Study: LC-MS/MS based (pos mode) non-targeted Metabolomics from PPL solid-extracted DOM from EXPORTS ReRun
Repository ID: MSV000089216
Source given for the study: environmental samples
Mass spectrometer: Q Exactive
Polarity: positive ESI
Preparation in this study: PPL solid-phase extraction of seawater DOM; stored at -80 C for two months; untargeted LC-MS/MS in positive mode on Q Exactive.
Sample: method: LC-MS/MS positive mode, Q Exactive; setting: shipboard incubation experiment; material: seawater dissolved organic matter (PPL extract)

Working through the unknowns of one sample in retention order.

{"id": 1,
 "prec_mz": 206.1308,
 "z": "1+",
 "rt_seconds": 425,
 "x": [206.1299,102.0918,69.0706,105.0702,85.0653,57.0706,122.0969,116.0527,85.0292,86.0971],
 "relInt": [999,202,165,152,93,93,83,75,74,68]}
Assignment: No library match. No confident formula. By mass alone: 122.0969 C8H12N+, 105.0702 C8H9+, 102.0918 C5H12NO+, 86.0971 C5H12N+, 85.0653 C5H9O+, 69.0706 C5H9+.

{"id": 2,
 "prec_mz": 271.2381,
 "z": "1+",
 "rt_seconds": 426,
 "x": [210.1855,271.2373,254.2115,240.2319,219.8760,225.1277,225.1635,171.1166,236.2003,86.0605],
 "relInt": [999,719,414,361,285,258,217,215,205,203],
 "assignment": ["C13H24NO+ loss of C2H7NO","C15H31N2O2+ precursor","C15H28NO2+ loss of NH3","","","","","","","C4H8NO+"]}
Assignment: Ion formula probably C15H31N2O2+. This ion alone may not settle the call.

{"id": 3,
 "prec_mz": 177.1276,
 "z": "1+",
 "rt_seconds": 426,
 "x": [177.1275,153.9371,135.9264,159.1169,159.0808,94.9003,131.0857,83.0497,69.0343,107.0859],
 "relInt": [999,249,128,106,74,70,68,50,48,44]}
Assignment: Ion C12H17O+, likely [M+H]+ of C12H16O; structure open.

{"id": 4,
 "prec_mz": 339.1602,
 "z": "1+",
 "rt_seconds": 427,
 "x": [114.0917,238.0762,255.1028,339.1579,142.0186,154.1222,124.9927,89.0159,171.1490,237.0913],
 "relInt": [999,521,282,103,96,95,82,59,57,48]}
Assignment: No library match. No confident formula. By mass alone: 114.0917 C6H12NO+.

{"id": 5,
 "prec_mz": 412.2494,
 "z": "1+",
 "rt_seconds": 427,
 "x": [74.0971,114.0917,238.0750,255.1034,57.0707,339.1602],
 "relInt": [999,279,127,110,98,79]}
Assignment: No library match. Ranked ion formulas (unconfirmed): C25H34NO4+ 0.17. By mass alone: 114.0917 C6H12NO+, 74.0971 C4H12N+.

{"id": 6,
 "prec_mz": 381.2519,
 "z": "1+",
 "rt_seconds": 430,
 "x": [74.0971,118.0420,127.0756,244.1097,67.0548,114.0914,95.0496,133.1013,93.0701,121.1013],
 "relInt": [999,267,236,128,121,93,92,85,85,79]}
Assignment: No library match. No confident formula. By mass alone: 133.1013 C10H13+, 127.0756 C7H11O2+, 121.1013 C9H13+, 114.0914 C6H12NO+, 95.0496 C6H7O+, 93.0701 C7H9+, 74.0971 C4H12N+, 67.0548 C5H7+.

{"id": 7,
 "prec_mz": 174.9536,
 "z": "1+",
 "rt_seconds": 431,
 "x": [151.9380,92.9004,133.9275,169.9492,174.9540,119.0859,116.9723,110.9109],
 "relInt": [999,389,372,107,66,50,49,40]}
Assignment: Likely inorganic or metal-containing ion.

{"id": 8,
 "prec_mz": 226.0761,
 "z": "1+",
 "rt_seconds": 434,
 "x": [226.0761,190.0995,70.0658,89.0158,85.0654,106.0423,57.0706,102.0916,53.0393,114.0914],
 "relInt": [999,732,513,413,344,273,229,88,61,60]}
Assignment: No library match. No confident formula. Neutral losses: HCl to 190.0995. By mass alone: 114.0914 C6H12NO+, 102.0916 C5H12NO+, 85.0654 C5H9O+, 70.0658 C4H8N+.
